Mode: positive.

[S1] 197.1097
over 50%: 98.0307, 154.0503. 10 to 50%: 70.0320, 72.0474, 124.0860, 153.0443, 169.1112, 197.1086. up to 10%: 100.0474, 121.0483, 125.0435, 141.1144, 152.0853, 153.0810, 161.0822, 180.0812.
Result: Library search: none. Formula: undetermined. Observed at 318 s.

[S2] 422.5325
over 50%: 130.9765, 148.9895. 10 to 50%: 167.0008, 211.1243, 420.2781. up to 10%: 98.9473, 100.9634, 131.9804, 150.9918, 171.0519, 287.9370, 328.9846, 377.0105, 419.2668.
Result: Reads as inorganic or metal-containing ion. Observed at 284 s.

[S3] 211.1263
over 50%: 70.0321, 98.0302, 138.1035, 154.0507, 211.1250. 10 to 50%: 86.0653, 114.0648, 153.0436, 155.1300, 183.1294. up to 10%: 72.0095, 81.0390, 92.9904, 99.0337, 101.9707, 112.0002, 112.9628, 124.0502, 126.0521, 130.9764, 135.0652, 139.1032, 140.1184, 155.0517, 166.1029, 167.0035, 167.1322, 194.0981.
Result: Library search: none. Formula: undetermined. Observed at 268 s.

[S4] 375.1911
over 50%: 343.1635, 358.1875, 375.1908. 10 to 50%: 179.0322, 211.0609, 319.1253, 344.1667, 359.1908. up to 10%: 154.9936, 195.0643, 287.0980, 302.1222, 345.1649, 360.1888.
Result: Ion formula probably C20H27N2O5+. Another ion of the same compound would help confirm this. Observed at 277 s.

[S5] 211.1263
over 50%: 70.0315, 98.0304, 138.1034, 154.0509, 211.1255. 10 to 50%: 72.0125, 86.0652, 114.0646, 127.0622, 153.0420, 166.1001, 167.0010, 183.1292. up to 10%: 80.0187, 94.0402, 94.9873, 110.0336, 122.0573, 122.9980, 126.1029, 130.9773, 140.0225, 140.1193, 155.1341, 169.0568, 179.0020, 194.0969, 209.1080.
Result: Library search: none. Formula: undetermined. Observed at 270 s.

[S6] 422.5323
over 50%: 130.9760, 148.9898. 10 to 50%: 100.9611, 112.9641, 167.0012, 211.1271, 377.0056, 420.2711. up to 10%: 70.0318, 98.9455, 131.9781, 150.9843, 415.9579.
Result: Reads as inorganic or metal-containing ion. Observed at 287 s.

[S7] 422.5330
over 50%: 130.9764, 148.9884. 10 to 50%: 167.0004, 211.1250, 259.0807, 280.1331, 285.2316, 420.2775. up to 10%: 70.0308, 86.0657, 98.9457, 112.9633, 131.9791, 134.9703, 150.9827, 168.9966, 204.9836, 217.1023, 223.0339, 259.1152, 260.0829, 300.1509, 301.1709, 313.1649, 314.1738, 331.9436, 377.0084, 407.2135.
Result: Reads as inorganic or metal-containing ion. Observed at 268 s.

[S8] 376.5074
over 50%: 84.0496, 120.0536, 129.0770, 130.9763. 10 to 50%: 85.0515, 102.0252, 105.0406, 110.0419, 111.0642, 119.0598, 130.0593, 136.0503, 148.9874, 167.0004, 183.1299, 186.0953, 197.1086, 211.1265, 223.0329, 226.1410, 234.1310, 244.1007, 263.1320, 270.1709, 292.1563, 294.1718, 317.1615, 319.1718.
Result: Reads as inorganic or metal-containing ion. A better scan would help confirm this. Observed at 263 s.

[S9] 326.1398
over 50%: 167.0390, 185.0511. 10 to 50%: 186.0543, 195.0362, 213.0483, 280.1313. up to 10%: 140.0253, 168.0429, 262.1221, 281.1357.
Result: Ion formula probably C19H20NO4+. Some main peaks are unassigned, so the spectrum may be mixed. Observed at 278 s.

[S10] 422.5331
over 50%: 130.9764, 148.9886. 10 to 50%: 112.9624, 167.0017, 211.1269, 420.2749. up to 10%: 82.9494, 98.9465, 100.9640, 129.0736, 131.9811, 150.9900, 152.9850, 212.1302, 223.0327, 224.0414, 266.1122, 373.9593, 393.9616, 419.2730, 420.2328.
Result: Reads as inorganic or metal-containing ion. Observed at 283 s.

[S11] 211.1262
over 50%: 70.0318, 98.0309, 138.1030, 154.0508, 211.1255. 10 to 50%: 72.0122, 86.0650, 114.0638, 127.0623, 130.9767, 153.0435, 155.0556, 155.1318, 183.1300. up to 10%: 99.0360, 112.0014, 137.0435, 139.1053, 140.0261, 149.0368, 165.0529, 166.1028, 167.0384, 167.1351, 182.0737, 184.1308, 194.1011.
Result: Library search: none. Formula: undetermined. Losses from the precursor: CO to 183.1300. Observed at 273 s.

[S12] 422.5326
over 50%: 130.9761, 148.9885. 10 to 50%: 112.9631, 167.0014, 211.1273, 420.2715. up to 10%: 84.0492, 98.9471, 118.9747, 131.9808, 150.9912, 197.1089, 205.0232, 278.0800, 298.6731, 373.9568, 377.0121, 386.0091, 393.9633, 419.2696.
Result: Reads as inorganic or metal-containing ion. Observed at 286 s.

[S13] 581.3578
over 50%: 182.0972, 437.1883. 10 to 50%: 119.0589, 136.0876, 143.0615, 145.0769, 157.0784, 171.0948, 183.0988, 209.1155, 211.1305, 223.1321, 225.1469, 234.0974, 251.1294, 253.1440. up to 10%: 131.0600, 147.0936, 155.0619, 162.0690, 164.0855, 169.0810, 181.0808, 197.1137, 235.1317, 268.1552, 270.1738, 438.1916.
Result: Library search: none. Formula: undetermined. By mass alone: 131.0600 C8H7N2+. Observed at 271 s.

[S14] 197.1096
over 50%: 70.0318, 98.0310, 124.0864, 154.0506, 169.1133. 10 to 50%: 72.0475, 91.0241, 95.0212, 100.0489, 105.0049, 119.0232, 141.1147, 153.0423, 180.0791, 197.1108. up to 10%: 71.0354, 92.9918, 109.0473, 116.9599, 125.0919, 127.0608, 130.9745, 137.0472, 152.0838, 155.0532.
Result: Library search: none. Formula: undetermined. Losses from the precursor: CO to 169.1133. Observed at 282 s.

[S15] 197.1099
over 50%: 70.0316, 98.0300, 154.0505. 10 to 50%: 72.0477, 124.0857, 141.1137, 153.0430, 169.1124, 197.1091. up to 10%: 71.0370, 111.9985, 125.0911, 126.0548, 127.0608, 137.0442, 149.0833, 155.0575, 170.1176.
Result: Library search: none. Formula: undetermined. Observed at 317 s.

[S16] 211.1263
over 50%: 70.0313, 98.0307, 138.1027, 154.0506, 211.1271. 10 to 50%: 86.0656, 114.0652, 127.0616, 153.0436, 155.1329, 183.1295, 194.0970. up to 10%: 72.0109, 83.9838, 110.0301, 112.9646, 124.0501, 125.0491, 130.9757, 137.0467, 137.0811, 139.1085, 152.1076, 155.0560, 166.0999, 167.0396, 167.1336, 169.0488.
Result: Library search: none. Formula: undetermined. Observed at 271 s.

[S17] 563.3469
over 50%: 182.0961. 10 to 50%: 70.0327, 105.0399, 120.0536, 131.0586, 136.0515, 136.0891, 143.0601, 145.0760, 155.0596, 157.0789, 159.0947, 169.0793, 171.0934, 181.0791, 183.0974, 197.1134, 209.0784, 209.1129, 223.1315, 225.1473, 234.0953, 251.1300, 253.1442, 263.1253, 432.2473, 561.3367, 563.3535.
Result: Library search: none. Formula: undetermined. By mass alone: 145.0760 C9H9N2+, 143.0601 C9H7N2+. Observed at 271 s.

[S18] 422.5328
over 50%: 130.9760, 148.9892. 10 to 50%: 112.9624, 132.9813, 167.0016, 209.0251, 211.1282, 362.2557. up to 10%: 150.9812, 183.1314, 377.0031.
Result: Reads as inorganic or metal-containing ion. Observed at 319 s.

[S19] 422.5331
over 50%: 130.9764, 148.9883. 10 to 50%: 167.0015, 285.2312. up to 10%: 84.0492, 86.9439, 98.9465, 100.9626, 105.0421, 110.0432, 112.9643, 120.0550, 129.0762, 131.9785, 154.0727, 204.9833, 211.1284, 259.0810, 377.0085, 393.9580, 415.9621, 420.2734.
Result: Reads as inorganic or metal-containing ion. Observed at 267 s.

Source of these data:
Study organism: Skin microbe isolates
Acquired on: impact HD
Sample: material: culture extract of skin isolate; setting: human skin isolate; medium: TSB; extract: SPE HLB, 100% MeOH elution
Dataset: Human Skin Microbiome Isolates
